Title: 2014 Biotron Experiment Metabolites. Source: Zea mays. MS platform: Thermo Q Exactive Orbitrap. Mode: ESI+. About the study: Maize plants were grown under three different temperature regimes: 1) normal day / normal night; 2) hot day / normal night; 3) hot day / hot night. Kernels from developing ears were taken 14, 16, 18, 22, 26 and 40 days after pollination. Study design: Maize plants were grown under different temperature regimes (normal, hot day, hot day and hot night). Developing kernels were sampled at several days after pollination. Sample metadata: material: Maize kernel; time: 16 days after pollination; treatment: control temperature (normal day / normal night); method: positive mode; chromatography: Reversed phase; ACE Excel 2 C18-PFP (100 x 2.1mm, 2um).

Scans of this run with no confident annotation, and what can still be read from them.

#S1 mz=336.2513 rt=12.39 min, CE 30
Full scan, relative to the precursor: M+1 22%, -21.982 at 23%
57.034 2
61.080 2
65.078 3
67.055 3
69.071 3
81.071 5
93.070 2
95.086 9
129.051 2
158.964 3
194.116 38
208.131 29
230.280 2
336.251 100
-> Low-mass fragments fit 95.086 C7H11+, 93.070 C7H9+, 81.071 C6H9+, 69.071 C5H9+, 67.055 C5H7+, 57.034 C3H5O+. Formula: undetermined. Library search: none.

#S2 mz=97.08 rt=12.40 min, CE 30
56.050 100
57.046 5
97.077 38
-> Formula: undetermined. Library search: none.

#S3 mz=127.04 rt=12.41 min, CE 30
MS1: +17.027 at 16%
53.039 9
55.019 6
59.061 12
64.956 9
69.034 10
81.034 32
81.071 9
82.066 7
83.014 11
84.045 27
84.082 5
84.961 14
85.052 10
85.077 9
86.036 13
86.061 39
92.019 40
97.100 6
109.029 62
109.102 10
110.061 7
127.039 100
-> Low-mass fragments fit 83.014 C4H3O2+, 81.034 C5H5O+, 69.034 C4H5O+, 55.019 C3H3O+, 53.039 C4H5+. Formula: undetermined. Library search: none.

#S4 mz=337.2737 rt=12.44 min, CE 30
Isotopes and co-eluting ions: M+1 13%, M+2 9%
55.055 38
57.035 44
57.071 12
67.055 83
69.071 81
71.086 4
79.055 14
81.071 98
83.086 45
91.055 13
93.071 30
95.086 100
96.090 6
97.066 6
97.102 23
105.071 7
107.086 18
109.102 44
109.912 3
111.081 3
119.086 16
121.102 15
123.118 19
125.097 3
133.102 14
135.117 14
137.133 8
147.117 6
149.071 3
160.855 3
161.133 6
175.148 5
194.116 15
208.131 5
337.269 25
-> Low-mass fragments fit 161.133 C12H17+, 147.117 C11H15+, 137.133 C10H17+, 135.117 C10H15+, 133.102 C10H13+, 123.118 C9H15+, 121.102 C9H13+, 119.086 C9H11+, 109.102 C8H13+, 107.086 C8H11+, 105.071 C8H9+, 97.102 C7H13+, 97.066 C6H9O+, 95.086 C7H11+, 93.071 C7H9+, 91.055 C7H7+, 83.086 C6H11+, 81.071 C6H9+, 79.055 C6H7+, 69.071 C5H9+, 67.055 C5H7+, 57.071 C4H9+, 57.035 C3H5O+, 55.055 C4H7+. Formula: undetermined. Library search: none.

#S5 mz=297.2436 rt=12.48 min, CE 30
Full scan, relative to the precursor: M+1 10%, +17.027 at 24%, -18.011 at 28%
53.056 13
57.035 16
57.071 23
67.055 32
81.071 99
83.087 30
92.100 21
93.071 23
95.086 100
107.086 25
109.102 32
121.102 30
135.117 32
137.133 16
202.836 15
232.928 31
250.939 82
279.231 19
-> Low-mass fragments fit 137.133 C10H17+, 135.117 C10H15+, 121.102 C9H13+, 109.102 C8H13+, 107.086 C8H11+, 95.086 C7H11+, 93.071 C7H9+, 83.087 C6H11+, 81.071 C6H9+, 67.055 C5H7+, 57.035 C3H5O+. Formula: undetermined. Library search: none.

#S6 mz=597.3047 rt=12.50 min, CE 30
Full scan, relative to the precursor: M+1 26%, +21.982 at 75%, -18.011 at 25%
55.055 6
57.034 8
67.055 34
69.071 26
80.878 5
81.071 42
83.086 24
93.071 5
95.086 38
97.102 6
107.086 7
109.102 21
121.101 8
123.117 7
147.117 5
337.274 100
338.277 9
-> Low-mass fragments fit 123.117 C9H15+, 121.101 C9H13+, 109.102 C8H13+, 107.086 C8H11+, 97.102 C7H13+, 95.086 C7H11+, 93.071 C7H9+, 83.086 C6H11+, 81.071 C6H9+, 69.071 C5H9+, 67.055 C5H7+, 57.034 C3H5O+, 55.055 C4H7+. Formula: undetermined. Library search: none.

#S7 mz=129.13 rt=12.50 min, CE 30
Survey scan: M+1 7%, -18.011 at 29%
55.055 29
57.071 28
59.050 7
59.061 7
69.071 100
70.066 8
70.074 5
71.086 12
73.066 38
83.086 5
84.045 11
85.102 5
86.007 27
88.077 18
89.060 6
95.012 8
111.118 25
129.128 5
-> Low-mass fragments fit 111.118 C8H15+, 83.086 C6H11+, 73.066 C4H9O+, 71.086 C5H11+, 69.071 C5H9+, 59.050 C3H7O+, 57.071 C4H9+, 55.055 C4H7+. Formula: undetermined. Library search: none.

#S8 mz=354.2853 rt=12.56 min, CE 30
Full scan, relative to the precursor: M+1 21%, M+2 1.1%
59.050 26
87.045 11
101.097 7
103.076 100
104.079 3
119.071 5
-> Low-mass fragments fit 101.097 C6H13O+, 87.045 C4H7O2+, 59.050 C3H7O+. Formula: undetermined. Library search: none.

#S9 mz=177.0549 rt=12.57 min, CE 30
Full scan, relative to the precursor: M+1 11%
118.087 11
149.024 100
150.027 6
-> Formula: undetermined. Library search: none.

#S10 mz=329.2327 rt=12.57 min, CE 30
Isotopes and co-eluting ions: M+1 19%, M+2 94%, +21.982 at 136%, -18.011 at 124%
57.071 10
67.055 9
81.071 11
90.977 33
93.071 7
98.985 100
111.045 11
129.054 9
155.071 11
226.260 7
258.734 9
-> Low-mass fragments fit 155.071 C8H11O3+, 111.045 C6H7O2+, 93.071 C7H9+, 81.071 C6H9+, 67.055 C5H7+, 57.071 C4H9+. Formula: undetermined. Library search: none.

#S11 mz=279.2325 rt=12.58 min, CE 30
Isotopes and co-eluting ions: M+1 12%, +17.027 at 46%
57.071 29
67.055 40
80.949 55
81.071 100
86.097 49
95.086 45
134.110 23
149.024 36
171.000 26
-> Low-mass fragments fit 95.086 C7H11+, 86.097 C5H12N+, 81.071 C6H9+, 67.055 C5H7+, 57.071 C4H9+. Commonly read as 86.097 (leucine or isoleucine immonium), though other structures fit. Formula: undetermined. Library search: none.

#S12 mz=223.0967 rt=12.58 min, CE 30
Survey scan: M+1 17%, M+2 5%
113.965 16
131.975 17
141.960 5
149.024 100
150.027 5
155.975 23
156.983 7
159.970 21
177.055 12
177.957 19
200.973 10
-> Formula: undetermined. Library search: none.

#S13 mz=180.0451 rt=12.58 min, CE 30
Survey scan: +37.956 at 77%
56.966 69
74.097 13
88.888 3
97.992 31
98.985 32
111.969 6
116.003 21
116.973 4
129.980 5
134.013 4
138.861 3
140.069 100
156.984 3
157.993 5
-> Reads as calcium adduct ion (CaC6H10N3O+). Confidence 0.73.

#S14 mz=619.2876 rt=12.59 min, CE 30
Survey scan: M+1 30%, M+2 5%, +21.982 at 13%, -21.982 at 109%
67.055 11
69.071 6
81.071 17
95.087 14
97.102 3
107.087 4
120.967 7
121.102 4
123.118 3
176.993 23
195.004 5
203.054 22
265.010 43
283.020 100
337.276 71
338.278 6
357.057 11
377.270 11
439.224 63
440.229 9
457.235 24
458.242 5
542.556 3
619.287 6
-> Low-mass fragments fit 95.087 C7H11+, 81.071 C6H9+, 69.071 C5H9+, 67.055 C5H7+. Formula: undetermined. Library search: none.

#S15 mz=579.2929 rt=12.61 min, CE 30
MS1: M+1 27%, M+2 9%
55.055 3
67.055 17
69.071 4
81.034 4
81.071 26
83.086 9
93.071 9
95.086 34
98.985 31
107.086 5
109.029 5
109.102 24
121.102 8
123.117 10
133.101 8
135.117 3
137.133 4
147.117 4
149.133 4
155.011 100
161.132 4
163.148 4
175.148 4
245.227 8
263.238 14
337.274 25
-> Low-mass fragments fit 133.101 C10H13+, 123.117 C9H15+, 121.102 C9H13+, 109.102 C8H13+, 95.086 C7H11+, 93.071 C7H9+, 83.086 C6H11+, 81.071 C6H9+, 67.055 C5H7+. Formula: undetermined. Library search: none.
